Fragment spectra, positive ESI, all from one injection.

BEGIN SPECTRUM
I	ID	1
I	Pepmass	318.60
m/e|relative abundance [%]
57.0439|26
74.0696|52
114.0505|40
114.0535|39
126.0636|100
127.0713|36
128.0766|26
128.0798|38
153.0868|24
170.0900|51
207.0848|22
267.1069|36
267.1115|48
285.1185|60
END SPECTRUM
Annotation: No annotation. Observed at 643 s.

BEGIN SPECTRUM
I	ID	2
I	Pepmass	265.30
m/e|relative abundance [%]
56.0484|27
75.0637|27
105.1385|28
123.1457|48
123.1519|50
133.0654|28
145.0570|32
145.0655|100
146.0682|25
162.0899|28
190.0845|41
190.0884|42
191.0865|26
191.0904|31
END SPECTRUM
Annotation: Unassigned. Observed at 644 s.

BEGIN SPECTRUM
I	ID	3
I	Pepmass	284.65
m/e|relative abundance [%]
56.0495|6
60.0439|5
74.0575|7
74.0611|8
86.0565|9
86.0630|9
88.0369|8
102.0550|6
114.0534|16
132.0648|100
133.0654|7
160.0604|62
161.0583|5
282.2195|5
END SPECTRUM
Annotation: Low-mass fragments fit 56.0495 C3H6N+. Observed at 642 s.

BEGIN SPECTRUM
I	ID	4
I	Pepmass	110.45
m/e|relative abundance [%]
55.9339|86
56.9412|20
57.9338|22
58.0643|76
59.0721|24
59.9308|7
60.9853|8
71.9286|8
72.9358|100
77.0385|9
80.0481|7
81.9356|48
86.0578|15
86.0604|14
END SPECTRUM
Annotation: No annotation. Observed at 645 s.

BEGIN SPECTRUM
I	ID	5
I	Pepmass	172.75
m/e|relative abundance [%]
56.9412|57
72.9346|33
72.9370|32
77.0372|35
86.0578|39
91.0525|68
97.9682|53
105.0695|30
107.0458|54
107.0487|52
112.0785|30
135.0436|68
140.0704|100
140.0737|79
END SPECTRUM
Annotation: No annotation. Observed at 646 s.

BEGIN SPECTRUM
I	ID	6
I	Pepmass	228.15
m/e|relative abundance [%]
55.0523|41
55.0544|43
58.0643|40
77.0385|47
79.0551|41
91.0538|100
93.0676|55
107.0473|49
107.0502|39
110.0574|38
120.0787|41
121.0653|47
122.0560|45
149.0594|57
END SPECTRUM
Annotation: Low-mass fragments fit 77.0385 C6H5+, 55.0544 C4H7+. Observed at 642 s.

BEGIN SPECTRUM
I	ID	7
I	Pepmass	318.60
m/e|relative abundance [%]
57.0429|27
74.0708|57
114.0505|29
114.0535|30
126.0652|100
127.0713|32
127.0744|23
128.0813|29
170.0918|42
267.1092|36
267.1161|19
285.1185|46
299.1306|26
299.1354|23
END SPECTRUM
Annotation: Unknown. Observed at 644 s.

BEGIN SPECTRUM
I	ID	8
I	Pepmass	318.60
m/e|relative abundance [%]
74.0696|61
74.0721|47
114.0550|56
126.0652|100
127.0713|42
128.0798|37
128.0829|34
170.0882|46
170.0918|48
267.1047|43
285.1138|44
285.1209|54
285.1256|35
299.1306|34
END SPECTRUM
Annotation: Low-mass fragments fit 114.0550 C5H8NO2+. Observed at 645 s.

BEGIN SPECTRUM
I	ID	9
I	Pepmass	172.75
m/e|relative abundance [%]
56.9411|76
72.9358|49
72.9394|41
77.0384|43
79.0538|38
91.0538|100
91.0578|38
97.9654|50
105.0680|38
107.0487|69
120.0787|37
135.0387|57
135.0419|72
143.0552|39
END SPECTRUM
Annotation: Not annotated. Observed at 641 s.

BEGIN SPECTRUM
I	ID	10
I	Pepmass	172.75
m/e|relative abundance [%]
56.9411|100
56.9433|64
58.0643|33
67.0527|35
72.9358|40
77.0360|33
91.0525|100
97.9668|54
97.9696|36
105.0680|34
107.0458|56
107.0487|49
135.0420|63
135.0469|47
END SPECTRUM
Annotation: No confident match or formula. Observed at 642 s.

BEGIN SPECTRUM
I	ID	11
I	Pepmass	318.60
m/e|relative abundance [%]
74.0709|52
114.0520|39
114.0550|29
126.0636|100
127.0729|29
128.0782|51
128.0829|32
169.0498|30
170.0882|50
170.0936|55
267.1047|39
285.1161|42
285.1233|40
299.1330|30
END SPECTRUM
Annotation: Low-mass fragments fit 114.0550 C5H8NO2+, 74.0709 C2H8N3+. Observed at 646 s.

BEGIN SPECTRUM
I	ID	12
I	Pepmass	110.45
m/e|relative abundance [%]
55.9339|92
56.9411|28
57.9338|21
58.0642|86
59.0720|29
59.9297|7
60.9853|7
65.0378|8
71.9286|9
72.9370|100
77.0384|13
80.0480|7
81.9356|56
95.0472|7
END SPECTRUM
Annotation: No annotation. Observed at 641 s.

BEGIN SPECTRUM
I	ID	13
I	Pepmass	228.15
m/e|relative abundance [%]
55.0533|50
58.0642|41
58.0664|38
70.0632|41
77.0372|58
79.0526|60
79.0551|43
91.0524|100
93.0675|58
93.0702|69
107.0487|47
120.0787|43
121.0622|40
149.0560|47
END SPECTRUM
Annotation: Low-mass fragments fit 93.0702 C7H9+. Observed at 641 s.

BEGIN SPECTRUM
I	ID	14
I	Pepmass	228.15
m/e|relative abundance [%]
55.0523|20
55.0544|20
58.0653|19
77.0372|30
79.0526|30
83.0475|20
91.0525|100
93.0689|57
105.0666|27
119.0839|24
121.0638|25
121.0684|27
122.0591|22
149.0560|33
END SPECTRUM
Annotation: Low-mass fragments fit 58.0653 C3H8N+, 55.0544 C4H7+. Observed at 644 s.

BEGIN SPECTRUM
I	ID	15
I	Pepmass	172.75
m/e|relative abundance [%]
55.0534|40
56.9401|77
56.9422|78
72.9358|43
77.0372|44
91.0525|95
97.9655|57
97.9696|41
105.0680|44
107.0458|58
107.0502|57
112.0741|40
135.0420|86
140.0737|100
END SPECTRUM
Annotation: Unknown. Observed at 645 s.

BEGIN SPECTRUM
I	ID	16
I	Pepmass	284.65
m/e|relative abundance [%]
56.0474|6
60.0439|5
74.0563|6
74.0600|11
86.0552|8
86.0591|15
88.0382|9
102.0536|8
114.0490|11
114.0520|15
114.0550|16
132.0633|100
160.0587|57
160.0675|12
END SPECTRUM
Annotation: Low-mass fragments fit 74.0600 C3H8NO+. Observed at 642 s.

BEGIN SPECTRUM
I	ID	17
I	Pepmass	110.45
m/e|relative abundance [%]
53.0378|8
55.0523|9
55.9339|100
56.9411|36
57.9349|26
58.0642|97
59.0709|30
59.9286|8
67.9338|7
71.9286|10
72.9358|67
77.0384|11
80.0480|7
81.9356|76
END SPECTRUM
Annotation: No confident match or formula. Observed at 641 s.

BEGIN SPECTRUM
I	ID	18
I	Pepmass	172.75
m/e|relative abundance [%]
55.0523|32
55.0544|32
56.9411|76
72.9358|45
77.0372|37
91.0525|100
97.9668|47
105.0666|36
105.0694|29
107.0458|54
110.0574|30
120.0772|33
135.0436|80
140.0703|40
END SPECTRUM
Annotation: Unassigned. Observed at 644 s.

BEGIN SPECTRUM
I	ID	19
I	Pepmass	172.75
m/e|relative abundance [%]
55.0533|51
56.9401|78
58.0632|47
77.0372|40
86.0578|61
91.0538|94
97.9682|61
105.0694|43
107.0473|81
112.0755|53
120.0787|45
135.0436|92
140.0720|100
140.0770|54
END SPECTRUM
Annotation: Unassigned. Observed at 646 s.

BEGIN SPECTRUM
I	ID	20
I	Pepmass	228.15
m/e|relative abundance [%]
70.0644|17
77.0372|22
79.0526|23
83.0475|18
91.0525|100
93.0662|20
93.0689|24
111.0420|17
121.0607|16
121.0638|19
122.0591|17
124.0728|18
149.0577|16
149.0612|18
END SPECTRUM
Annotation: No confident match or formula. Observed at 643 s.

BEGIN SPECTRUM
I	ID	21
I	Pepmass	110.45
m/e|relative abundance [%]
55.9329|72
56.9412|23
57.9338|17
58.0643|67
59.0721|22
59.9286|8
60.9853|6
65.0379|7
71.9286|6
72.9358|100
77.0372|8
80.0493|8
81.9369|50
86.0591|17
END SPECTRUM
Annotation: Unassigned. Observed at 645 s.

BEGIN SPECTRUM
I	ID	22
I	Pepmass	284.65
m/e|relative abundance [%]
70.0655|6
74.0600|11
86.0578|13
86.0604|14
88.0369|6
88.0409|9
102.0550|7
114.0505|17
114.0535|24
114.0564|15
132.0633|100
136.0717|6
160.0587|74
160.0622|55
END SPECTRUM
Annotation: Low-mass fragments fit 74.0600 C3H8NO+, 70.0655 C4H8N+. Observed at 643 s.

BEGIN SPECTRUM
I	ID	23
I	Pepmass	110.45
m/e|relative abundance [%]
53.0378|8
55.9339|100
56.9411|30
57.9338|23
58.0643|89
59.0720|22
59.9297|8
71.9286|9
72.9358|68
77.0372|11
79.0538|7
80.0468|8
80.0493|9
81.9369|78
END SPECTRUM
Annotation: No confident match or formula. Observed at 643 s.

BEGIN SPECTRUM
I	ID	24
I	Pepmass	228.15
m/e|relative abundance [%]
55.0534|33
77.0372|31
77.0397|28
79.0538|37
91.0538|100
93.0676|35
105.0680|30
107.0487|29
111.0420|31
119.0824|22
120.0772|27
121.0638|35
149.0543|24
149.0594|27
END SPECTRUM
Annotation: Low-mass fragments fit 79.0538 C6H7+. Observed at 643 s.

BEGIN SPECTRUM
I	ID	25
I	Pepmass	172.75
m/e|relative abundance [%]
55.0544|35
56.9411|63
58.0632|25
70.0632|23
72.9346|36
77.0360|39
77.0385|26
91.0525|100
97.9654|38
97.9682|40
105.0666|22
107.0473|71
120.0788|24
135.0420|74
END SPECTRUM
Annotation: No confident match or formula. Observed at 643 s.

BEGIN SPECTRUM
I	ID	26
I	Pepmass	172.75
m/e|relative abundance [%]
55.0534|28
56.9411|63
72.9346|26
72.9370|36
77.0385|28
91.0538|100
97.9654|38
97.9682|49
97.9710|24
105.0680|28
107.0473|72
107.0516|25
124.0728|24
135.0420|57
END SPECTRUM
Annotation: Unassigned. Observed at 643 s.

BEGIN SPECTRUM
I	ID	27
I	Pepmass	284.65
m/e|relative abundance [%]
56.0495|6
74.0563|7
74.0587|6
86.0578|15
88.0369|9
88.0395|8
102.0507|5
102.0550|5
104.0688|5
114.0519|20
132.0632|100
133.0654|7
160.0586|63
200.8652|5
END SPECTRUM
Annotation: Low-mass fragments fit 56.0495 C3H6N+. Observed at 641 s.

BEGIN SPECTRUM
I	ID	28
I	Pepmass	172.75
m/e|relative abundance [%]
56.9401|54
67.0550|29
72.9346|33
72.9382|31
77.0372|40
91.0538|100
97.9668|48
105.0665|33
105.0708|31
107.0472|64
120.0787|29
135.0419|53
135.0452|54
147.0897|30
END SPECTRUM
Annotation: No confident match or formula. Observed at 641 s.

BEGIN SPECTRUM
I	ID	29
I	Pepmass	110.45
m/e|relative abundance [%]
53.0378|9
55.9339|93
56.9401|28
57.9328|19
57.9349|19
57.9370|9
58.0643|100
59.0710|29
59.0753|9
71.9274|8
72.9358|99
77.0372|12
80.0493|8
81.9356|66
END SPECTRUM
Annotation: Not annotated. Observed at 644 s.

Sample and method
Study organism: Water
Sample: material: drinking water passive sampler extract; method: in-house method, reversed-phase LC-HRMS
